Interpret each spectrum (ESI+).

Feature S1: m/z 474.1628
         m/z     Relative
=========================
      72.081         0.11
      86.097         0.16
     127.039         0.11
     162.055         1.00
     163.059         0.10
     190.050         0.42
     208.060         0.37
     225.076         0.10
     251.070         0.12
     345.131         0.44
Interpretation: By mass alone: 86.097 C5H12N+, 72.081 C4H10N+. Observed at 1.3 min.

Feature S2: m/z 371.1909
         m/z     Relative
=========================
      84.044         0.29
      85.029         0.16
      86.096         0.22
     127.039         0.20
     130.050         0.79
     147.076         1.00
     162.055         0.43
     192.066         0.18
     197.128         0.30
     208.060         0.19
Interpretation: Ion C16H27N4O6+, likely [M+H]+ of C16H26N4O6; structure open. A better scan would help confirm this. (p = 0.72). Observed at 1.3 min.
Peak formulas, by exact mass: 84.044 C4H6NO+; 85.029 C4H5O2+; 86.096 C5H12N+; 127.039 C6H7O3+; 130.050 C5H8NO3+; 147.076 C5H11N2O3+; 162.055 C9H8NO2+; 192.066 C10H10NO3+; 197.128 C10H17N2O2+; 208.060 C10H10NO4+

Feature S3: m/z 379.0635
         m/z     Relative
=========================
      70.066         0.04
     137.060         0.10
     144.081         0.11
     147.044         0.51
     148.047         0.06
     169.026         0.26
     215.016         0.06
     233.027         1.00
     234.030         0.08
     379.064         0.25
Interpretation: [M+Na]+ of C15H16O10; best candidate, uncertain: Coumaroyl + C6H9O8, O=C(C=Cc1ccc(O)cc1)OC(C(=O)O)C(O)C(O)C(O)C(=O)O. (p = 0.64). Observed at 1.3 min.
Peak formulas, by exact mass: 137.060 C8H9O2+; 147.044 C9H7O2+; 169.026 C9H6NaO2+; 215.016 C6H8NaO7+; 233.027 C6H10NaO8+; 379.064 C15H16NaO10+ (precursor)
Ranked candidates for C15H16O10 [M+Na]+: Coumaroyl + C6H9O8, O=C(C=Cc1ccc(O)cc1)OC(C(=O)O)C(O)C(O)C(O)C(=O)O: 0.64; not listed: 0.36

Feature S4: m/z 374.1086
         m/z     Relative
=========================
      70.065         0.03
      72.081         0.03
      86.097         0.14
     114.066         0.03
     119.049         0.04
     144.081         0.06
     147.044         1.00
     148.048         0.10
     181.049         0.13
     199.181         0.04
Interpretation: Best ion formula, uncertain: C15H20NO10+. (p = 0.64). Observed at 1.3 min.
Peak formulas, by exact mass: 119.049 C8H7O+; 147.044 C9H7O2+; 181.049 C9H9O4+

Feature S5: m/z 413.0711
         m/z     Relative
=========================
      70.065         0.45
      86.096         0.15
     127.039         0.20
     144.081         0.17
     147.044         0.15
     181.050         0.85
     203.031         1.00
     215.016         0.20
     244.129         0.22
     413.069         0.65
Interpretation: By mass alone: 144.081 C10H10N+, 86.096 C5H12N+, 70.065 C4H8N+. Observed at 1.3 min.

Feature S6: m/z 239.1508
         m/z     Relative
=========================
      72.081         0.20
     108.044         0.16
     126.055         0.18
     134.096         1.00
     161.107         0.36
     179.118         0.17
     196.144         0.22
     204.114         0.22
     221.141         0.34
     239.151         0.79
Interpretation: Best ion formula, uncertain: C11H19N4O2+. This spectrum alone may not be enough to confirm it. (p = 0.58). Observed at 1.3 min.
Peak formulas, by exact mass: 72.081 C4H10N+; 108.044 C6H6NO+; 126.055 C6H8NO2+; 134.096 C9H12N+; 161.107 C10H13N2+; 179.118 C10H15N2O+; 196.144 C10H18N3O+; 204.114 C11H14N3O+; 239.151 C11H19N4O2+ (precursor)

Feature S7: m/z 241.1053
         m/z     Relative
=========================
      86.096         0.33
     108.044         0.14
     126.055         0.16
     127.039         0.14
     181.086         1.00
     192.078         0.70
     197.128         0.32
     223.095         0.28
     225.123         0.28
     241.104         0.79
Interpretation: Neutral losses: H2O to 223.095. By mass alone: 86.096 C5H12N+. Observed at 1.3 min.

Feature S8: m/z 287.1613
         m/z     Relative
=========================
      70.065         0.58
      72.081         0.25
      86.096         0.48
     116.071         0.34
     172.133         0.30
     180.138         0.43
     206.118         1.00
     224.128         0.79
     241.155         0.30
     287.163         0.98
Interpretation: Candidate ion formulas, none certain: C13H23N2O5+ 0.42. By mass alone: 116.071 C5H10NO2+, 86.096 C5H12N+, 72.081 C4H10N+, 70.065 C4H8N+. Observed at 1.3 min.

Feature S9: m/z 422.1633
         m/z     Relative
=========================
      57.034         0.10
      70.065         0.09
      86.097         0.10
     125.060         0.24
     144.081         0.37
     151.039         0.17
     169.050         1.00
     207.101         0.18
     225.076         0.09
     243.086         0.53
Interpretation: Best ion formula, uncertain: C17H28NO11+. A better scan would help confirm this. (p = 0.76). Observed at 1.3 min.
Peak formulas, by exact mass: 57.034 C3H5O+; 125.060 C7H9O2+; 151.039 C8H7O3+; 169.050 C8H9O4+; 207.101 C12H15O3+; 225.076 C11H13O5+; 243.086 C11H15O6+

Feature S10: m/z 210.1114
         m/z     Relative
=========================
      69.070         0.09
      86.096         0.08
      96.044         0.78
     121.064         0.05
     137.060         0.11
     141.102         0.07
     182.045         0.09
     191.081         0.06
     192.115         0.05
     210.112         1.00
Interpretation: Best ion formula, uncertain: C11H16NO3+. May be an in-source fragment. (p = 0.86). Observed at 1.3 min.
Peak formulas, by exact mass: 69.070 C5H9+; 86.096 C5H12N+; 96.044 C5H6NO+; 121.064 C8H9O+; 137.060 C8H9O2+; 210.112 C11H16NO3+ (precursor)

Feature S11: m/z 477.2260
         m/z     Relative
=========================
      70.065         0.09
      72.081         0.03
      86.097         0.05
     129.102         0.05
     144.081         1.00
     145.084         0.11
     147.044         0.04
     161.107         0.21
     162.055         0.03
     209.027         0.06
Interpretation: Candidate ion formulas, none certain: C25H34KN4O3+ 0.64. The first would be C25H34N4O3 as [M+K]+. If C25H34KN4O3+: fragment formulas: 161.107 C10H13N2+, 147.044 C9H7O2+, 144.081 C10H10N+, 129.102 C6H13N2O+, 86.097 C5H12N+, 70.065 C4H8N+. Observed at 1.3 min.

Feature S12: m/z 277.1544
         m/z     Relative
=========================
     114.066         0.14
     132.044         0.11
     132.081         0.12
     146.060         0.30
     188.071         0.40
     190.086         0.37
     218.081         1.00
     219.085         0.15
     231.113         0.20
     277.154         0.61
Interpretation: Best ion formula, uncertain: C15H21N2O3+. (p = 0.82). Observed at 1.3 min.
Peak formulas, by exact mass: 132.044 C8H6NO+; 132.081 C9H10N+; 146.060 C9H8NO+; 188.071 C11H10NO2+; 190.086 C11H12NO2+; 218.081 C12H12NO3+; 231.113 C13H15N2O2+; 277.154 C15H21N2O3+ (precursor)

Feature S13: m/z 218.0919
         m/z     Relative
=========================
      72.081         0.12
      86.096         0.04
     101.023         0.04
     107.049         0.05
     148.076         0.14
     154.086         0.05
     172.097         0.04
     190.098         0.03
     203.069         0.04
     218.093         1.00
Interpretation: Ion C11H12N3O2+, likely [M+H]+ of C11H11N3O2; structure open. Observed at 1.3 min.

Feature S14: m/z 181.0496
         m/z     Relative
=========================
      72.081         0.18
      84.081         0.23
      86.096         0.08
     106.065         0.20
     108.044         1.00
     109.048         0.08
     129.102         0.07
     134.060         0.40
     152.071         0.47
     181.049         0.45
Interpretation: Not annotated. Observed at 1.3 min.

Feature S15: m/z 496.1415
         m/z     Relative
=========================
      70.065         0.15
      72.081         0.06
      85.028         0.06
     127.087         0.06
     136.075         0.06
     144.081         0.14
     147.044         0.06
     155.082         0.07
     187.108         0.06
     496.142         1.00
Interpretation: By mass alone: 155.082 C7H11N2O2+, 144.081 C10H10N+, 127.087 C6H11N2O+, 85.028 C4H5O2+, 72.081 C4H10N+, 70.065 C4H8N+. Observed at 1.3 min.

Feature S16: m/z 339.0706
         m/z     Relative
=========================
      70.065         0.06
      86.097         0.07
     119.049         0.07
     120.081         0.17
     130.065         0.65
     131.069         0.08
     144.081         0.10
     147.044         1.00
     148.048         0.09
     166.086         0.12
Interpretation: By mass alone: 130.065 C9H8N+, 120.081 C8H10N+, 86.097 C5H12N+, 70.065 C4H8N+. Observed at 1.3 min.

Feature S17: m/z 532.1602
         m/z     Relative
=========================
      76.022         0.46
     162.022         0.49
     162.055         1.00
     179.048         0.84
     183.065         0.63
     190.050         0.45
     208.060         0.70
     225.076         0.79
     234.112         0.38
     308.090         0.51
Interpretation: Candidate ion formulas, none certain: C21H30N3O11S+ 0.10. Observed at 1.4 min.

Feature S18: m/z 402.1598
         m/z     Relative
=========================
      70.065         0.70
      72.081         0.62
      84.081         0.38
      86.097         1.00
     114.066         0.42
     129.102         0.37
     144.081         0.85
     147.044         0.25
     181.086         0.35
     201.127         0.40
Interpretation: Candidate ion formulas, none certain: C19H24N5O3S+ 0.16. By mass alone: 144.081 C10H10N+, 129.102 C6H13N2O+, 86.097 C5H12N+, 84.081 C5H10N+, 72.081 C4H10N+, 70.065 C4H8N+. Observed at 1.4 min.

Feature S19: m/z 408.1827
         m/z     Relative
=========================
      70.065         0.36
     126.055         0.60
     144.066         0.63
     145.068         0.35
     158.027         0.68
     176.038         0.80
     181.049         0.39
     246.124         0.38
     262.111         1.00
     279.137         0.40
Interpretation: By mass alone: 144.066 C6H10NO3+, 70.065 C4H8N+. Observed at 1.4 min.

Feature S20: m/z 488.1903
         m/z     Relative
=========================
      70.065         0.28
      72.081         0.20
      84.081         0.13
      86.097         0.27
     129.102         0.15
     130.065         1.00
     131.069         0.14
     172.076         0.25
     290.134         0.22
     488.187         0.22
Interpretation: By mass alone: 130.065 C9H8N+, 129.102 C6H13N2O+, 86.097 C5H12N+, 84.081 C5H10N+, 72.081 C4H10N+, 70.065 C4H8N+. Observed at 1.4 min.

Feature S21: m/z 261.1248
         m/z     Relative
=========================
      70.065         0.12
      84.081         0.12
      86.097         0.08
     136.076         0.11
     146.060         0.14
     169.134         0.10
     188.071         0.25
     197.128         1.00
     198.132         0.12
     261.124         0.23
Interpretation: Best ion formula, uncertain: C14H17N2O3+. Observed at 1.4 min.

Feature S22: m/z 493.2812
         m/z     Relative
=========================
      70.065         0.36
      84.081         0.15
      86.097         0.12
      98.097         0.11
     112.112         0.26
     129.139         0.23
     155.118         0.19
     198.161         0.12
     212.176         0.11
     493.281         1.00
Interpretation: Candidate ion formulas, none certain: C28H37N4O4+ 0.26. By mass alone: 129.139 C7H17N2+, 112.112 C7H14N+, 98.097 C6H12N+, 86.097 C5H12N+, 84.081 C5H10N+, 70.065 C4H8N+. Observed at 1.4 min.

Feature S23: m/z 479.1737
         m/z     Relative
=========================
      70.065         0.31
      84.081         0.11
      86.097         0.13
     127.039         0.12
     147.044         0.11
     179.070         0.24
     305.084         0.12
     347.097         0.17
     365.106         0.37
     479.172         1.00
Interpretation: By mass alone: 127.039 C6H7O3+, 86.097 C5H12N+, 84.081 C5H10N+, 70.065 C4H8N+. Observed at 1.4 min.

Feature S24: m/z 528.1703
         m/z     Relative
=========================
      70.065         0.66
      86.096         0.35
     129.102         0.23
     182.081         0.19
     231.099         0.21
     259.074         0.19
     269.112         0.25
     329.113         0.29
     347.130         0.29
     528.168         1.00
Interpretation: By mass alone: 129.102 C6H13N2O+, 86.096 C5H12N+, 70.065 C4H8N+. Observed at 1.4 min.

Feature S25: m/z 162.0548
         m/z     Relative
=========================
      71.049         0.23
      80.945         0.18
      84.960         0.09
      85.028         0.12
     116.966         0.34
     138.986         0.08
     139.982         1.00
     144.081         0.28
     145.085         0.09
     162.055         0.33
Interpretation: Ion formula C9H8NO2+; adduct and structure open. A better scan would help confirm this. Much of the strong signal is not assigned to this ion. Observed at 1.4 min.

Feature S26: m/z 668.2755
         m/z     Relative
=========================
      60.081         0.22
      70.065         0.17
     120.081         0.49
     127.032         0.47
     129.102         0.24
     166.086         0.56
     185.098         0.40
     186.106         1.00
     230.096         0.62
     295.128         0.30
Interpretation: By mass alone: 120.081 C8H10N+, 70.065 C4H8N+, 60.081 C3H10N+. Observed at 1.4 min.

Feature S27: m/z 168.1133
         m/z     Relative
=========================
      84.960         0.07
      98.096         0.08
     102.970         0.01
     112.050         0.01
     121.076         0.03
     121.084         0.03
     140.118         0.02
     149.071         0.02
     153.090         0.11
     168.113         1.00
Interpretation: Ion C8H14N3O+, likely [M+H]+ of C8H13N3O; structure open. (p = 0.71). Observed at 1.4 min.
Peak formulas, by exact mass: 98.096 C6H12N+; 112.050 C4H6N3O+; 121.076 C7H9N2+; 140.118 C7H14N3+; 153.090 C7H11N3O+•; 168.113 C8H14N3O+ (precursor)

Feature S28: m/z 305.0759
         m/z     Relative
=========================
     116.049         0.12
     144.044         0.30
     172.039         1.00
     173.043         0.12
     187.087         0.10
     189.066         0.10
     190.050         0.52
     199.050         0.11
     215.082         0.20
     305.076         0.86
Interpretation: Tentatively 2-(2-oxo-1,2-dihydroquinoline-4-carboxamido)succinic acid, O=C(O)CC(NC(=O)c1cc(O)nc2ccccc12)C(=O)O or a related isomer (C14H12N2O6, [M+H]+). Class: Carboxylic acids and derivatives. (p = 0.50). Observed at 1.4 min.
Peak formulas, by exact mass: 116.049 C8H6N+; 144.044 C9H6NO+; 172.039 C10H6NO2+; 187.087 C11H11N2O+; 189.066 C10H9N2O2+; 190.050 C10H8NO3+; 199.050 C11H7N2O2+; 215.082 C12H11N2O2+; 305.076 C14H13N2O6+ (precursor)
Ranked candidates for C14H12N2O6 [M+H]+: 2-(2-oxo-1,2-dihydroquinoline-4-carboxamido)succinic acid, O=C(O)CC(NC(=O)c1cc(O)nc2ccccc12)C(=O)O: 0.30; not listed: 0.70

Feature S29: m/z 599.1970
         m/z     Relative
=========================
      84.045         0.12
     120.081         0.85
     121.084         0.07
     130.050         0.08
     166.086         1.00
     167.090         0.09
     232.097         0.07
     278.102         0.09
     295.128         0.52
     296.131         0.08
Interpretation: By mass alone: 130.050 C5H8NO3+, 120.081 C8H10N+, 84.045 C4H6NO+. Observed at 1.4 min.

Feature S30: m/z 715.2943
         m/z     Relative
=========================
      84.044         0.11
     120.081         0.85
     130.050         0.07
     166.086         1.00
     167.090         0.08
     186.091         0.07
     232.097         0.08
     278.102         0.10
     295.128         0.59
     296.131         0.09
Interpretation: By mass alone: 130.050 C5H8NO3+, 120.081 C8H10N+, 84.044 C4H6NO+. Observed at 1.5 min.

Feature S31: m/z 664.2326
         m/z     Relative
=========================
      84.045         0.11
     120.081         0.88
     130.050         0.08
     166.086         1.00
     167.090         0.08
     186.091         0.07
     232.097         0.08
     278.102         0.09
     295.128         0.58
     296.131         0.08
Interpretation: Ion C29H35N7NaO10+, likely [M+Na]+ of C29H35N7O10; structure open. Another ion of the same compound would help confirm this. (p = 0.80). Observed at 1.5 min.
Peak formulas, by exact mass: 84.045 C4H6NO+; 120.081 C8H10N+; 130.050 C5H8NO3+; 166.086 C9H12NO2+; 186.091 C12H12NO+; 232.097 C13H14NO3+

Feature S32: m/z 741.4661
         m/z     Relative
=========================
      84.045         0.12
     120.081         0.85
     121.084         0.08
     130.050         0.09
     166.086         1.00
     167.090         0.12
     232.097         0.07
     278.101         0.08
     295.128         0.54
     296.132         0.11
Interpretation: By mass alone: 130.050 C5H8NO3+, 120.081 C8H10N+, 84.045 C4H6NO+. Observed at 1.5 min.

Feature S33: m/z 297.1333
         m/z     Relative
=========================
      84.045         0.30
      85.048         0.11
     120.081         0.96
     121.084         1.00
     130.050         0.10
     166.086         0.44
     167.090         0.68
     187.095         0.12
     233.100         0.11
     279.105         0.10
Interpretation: By mass alone: 130.050 C5H8NO3+, 120.081 C8H10N+, 84.045 C4H6NO+. Observed at 1.5 min.

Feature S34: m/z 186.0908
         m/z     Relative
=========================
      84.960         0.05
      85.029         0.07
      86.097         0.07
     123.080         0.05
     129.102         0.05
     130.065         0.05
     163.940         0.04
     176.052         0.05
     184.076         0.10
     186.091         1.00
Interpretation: By mass alone: 130.065 C9H8N+. Observed at 1.5 min.

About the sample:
Source: Mus musculus
Mass spectrometer: Q Exactive
Preparation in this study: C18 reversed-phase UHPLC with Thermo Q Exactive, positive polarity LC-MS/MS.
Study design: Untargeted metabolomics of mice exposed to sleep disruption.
Strain: C57BL/6N
Treatment: sleep disruption (group not specified)
Method: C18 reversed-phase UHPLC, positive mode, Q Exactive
Project: ONR MouseStudy
